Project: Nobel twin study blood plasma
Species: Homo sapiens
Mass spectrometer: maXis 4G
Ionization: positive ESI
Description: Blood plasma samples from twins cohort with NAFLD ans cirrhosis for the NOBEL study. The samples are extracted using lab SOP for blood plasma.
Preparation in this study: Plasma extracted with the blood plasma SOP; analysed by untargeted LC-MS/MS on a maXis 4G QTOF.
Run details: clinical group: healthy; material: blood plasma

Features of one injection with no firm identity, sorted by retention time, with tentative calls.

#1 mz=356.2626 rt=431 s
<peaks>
- 81.0694; 7% C6H9+
- 93.0701; 15% C7H9+
- 95.0862; 13% C7H11+
- 107.0820; 8%
- 137.1357; 16%
- 157.1064; 19%
- 159.0502; 8%
- 161.1290; 8%
- 171.1214; 9% C10H19S+
- 247.1270; 9%
- 279.2203; 13% C17H29NO2+•
- 339.2368; 100% C20H35O2S+ (loss of NH3)
- 340.2375; 14%
- 356.2610; 15% C20H38NO2S+ (precursor)
</peaks>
Ion formula probably C20H38NO2S+. A better scan would help confirm this. Confidence 0.76.

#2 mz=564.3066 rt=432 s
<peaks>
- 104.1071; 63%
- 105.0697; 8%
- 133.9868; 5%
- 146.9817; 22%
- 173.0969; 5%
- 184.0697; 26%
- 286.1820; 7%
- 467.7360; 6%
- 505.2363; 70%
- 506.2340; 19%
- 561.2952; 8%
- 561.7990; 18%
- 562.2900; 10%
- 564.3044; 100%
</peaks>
Ion formula probably C28H48NNaO7P+.

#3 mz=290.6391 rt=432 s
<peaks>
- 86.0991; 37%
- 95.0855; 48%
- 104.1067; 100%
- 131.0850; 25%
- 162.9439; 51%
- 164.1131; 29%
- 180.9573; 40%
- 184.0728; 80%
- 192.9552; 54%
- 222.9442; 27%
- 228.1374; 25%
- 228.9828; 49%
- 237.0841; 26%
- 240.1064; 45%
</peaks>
No annotation.

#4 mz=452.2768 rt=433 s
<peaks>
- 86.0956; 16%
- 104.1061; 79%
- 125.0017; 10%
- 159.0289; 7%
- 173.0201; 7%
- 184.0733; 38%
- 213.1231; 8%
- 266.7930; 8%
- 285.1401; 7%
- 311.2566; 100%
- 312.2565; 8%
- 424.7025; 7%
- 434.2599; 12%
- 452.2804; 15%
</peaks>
The ion is C21H43NO7P+.

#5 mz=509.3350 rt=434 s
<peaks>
- 104.1051; 4%
- 125.0012; 13%
- 141.0198; 4%
- 184.0737; 100% C5H15NO4P+
- 185.0768; 6%
- 186.0753; 3%
- 257.2280; 4% C19H29+
- 469.1318; 3%
- 506.3285; 7%
- 507.3222; 3%
- 509.3365; 24% C24H50N2O7P+ (precursor)
</peaks>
C24H50N2O7P+; most likely C24H49N2O7P as [M+H]+. No structure assigned. Confidence 0.82.
Chance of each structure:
  CCCCCCCCCCCCCCCC(=O)NC(COP(=O)([O-])OCC[N+](C)(C)C)C(=O)O as [M+H]+ (0.30)
  CCCCCCCCCCCCCC=CC(O)C(COP(=O)(O)OCC[N+](C)(C)C)NC(=O)O as [M]+ (0.03)
  other (0.67)

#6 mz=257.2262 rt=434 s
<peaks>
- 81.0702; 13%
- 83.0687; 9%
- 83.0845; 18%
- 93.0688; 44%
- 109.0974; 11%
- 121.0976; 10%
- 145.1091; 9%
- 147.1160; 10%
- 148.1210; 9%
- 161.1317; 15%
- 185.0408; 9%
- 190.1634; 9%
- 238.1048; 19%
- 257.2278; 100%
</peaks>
Ion formula probably C19H29+. A better scan would help confirm this.

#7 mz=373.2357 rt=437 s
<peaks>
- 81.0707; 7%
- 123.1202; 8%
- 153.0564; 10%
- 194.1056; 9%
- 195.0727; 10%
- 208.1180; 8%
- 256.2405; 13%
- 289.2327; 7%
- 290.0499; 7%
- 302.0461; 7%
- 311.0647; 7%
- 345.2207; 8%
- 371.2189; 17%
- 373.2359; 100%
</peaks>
Ion formula probably C21H34NaO4+.

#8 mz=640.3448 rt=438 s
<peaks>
- 122.0605; 25% C7H8NO+
- 140.0709; 17% C7H10NO2+
- 152.0722; 28%
- 188.0923; 51% C8H14NO4+
- 337.2739; 100% C21H37O3+
- 338.2740; 25%
- 556.3052; 82% C28H47NO8P+ (loss of CH8O4)
- 557.3036; 24%
- 586.3066; 13%
- 604.3225; 51% C29H51NO10P+ (loss of 2 H2O)
- 605.3259; 12%
- 622.3360; 30% C29H53NO11P+ (loss of H2O)
- 623.3364; 12%
- 640.3481; 75% C29H55NO12P+ (precursor)
</peaks>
[M+H]+ of C29H54NO12P; a weak lead is CCCCCC=CCC=CCCCCCCCC(=O)OCC(O)COP(=O)(O)OCCNCC1(O)OCC(O)C(O)C1O or something close to it. Confidence 0.51.
Chance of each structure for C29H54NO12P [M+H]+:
  CCCCCC=CCC=CCCCCCCCC(=O)OCC(O)COP(=O)(O)OCCNCC1(O)OCC(O)C(O)C1O (0.34)
  CCCCCC=CCC=CCCCCCCCC(=O)OC(CO)COP(=O)(O)OCCNCC1(O)OCC(O)C(O)C1O (0.27)
  Hexosyl LPE 18:2, CCCCCC=CCC=CCCCCCCCC(=O)OC(CO)COP(=O)(O)OCCNC1OC(CO)C(O)C(O)C1O (0.06)
  other (0.33)
